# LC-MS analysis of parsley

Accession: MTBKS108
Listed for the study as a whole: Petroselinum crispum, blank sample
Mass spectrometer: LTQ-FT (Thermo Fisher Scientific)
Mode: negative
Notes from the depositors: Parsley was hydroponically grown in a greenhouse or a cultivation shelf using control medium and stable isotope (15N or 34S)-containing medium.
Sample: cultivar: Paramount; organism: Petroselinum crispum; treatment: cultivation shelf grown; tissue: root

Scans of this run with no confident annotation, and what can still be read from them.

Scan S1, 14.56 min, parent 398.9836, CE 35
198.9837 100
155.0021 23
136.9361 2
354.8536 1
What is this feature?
Likely inorganic or metal-containing ion. Estimated probability 0.65.

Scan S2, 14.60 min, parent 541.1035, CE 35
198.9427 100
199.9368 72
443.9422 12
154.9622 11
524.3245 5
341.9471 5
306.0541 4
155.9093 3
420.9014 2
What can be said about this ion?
Likely inorganic or metal-containing ion. Estimated probability 0.65.

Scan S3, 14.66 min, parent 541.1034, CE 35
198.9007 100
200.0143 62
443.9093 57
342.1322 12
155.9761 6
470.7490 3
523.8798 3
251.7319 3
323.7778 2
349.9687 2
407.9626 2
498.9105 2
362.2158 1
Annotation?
Likely inorganic or metal-containing ion. Estimated probability 0.65.

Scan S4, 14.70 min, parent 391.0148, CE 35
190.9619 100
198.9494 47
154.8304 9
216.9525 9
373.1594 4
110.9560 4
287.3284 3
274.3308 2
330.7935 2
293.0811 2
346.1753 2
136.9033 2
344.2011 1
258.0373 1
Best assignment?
Likely inorganic or metal-containing ion. Estimated probability 0.65.

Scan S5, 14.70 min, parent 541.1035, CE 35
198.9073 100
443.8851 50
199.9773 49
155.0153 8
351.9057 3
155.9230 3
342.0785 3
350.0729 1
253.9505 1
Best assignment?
Likely inorganic or metal-containing ion. Estimated probability 0.65.

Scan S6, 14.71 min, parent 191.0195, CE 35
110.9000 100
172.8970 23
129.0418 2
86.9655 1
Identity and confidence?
Ion formula probably C6H7O7-. A better scan would help confirm this. Some main peaks are unassigned, so the spectrum may be mixed. The spectrum may be mixed.

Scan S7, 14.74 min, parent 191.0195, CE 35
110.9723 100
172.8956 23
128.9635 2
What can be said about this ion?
Ion formula probably C6H7O7-. A better scan would help confirm this. Some main peaks are unassigned, so the spectrum may be mixed. The spectrum may be mixed.

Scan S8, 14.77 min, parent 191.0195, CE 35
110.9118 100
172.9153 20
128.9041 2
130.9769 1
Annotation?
Ion formula probably C6H7O7-. A better scan would help confirm this. Some main peaks are unassigned, so the spectrum may be mixed. The spectrum may be mixed.

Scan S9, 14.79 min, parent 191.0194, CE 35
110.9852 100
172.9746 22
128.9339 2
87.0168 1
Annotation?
Ion formula probably C6H7O7-. A better scan would help confirm this. Some main peaks are unassigned, so the spectrum may be mixed. The spectrum may be mixed.

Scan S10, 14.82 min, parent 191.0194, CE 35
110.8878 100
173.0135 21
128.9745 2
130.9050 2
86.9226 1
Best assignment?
Ion formula probably C6H7O7-. A better scan would help confirm this. Some main peaks are unassigned, so the spectrum may be mixed. The spectrum may be mixed.

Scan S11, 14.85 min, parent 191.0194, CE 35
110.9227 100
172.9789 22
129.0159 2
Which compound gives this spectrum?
Ion formula probably C6H7O7-. A better scan would help confirm this. Some main peaks are unassigned, so the spectrum may be mixed. The spectrum may be mixed.

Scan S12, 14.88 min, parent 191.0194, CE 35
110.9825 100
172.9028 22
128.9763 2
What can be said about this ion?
Ion formula probably C6H7O7-. A better scan would help confirm this. Some main peaks are unassigned, so the spectrum may be mixed. The spectrum may be mixed.

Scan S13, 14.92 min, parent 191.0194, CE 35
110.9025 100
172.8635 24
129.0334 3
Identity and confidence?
Ion formula probably C6H7O7-. A better scan would help confirm this. Some main peaks are unassigned, so the spectrum may be mixed. The spectrum may be mixed.

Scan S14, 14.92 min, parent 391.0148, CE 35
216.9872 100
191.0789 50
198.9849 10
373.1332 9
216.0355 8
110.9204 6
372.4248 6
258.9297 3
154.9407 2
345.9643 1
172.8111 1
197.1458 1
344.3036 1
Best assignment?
Not annotated.

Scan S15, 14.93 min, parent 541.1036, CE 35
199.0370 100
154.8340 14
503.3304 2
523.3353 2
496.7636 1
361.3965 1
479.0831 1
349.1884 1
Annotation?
Tentatively elismetrep, O=C(O)c1ccc(S(=O)(=O)N(Cc2ccc(OC(F)(F)F)cc2)c2ncc3ccccc3c2C2CC2)cc1 (C27H21F3N2O5S, [M-H]-). Estimated probability 0.52.
Chance of each structure for C27H21F3N2O5S [M-H]-: elismetrep, O=C(O)c1ccc(S(=O)(=O)N(Cc2ccc(OC(F)(F)F)cc2)c2ncc3ccccc3c2C2CC2)cc1: 52% | something else: 48%

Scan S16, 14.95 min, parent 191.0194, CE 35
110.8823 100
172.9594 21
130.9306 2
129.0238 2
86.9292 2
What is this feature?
Likely inorganic or metal-containing ion. A better scan would help confirm this. Estimated probability 0.78. The spectrum may be mixed.

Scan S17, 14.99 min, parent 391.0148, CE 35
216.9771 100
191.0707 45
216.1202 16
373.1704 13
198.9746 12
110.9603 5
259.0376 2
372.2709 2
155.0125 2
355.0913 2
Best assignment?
Unassigned.

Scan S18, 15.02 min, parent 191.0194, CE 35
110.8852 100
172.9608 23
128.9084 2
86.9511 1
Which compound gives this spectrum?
Likely inorganic or metal-containing ion. A better scan would help confirm this. Estimated probability 0.78. The spectrum may be mixed.

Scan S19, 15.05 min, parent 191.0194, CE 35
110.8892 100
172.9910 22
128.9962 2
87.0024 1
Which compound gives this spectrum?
Likely inorganic or metal-containing ion. A better scan would help confirm this. Estimated probability 0.78. The spectrum may be mixed.

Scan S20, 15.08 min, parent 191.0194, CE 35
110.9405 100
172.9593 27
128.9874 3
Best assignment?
Likely inorganic or metal-containing ion. A better scan would help confirm this. Estimated probability 0.78. The spectrum may be mixed.

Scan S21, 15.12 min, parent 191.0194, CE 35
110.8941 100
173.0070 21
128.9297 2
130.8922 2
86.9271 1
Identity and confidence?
Ion formula probably C6H7O7-. Some main peaks are unassigned, so the spectrum may be mixed. The spectrum may be mixed.

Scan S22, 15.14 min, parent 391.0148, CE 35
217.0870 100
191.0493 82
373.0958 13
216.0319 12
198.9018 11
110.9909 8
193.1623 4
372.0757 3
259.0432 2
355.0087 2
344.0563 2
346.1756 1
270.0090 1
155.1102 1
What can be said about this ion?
No annotation.

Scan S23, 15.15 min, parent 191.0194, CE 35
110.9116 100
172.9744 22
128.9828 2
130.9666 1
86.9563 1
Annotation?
Composition C6H7O7-; not identified further. A better scan would help confirm this. Some main peaks are unassigned, so the spectrum may be mixed. The spectrum may be mixed.

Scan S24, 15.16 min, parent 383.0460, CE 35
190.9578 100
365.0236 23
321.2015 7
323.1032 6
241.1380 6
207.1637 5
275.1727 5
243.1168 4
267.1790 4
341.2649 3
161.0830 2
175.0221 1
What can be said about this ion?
Ion formula probably C12H15O14-. Another ion of the same compound would help confirm this. Some main peaks are unassigned, so the spectrum may be mixed.

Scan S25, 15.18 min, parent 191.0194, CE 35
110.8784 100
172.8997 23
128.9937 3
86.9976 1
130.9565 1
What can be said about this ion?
Composition C6H7O7-; not identified further. A better scan would help confirm this. Some main peaks are unassigned, so the spectrum may be mixed. The spectrum may be mixed.

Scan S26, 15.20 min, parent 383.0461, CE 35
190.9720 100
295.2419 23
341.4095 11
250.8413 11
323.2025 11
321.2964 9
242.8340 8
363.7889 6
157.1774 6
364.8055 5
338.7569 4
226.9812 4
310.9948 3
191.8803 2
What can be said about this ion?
Ion formula probably C12H15O14-. Another ion of the same compound would help confirm this. Some main peaks are unassigned, so the spectrum may be mixed.

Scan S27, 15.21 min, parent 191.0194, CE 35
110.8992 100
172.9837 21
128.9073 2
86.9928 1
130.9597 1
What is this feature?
Composition C6H7O7-; not identified further. A better scan would help confirm this. Some main peaks are unassigned, so the spectrum may be mixed. The spectrum may be mixed.

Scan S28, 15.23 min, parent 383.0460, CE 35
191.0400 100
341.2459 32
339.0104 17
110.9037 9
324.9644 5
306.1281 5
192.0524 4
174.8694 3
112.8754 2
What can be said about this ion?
Ion formula probably C12H15O14-. Another ion of the same compound would help confirm this.

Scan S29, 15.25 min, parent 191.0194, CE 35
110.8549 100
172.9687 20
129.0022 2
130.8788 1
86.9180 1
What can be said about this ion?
Composition C6H7O7-; not identified further. A better scan would help confirm this. Some main peaks are unassigned, so the spectrum may be mixed. The spectrum may be mixed.
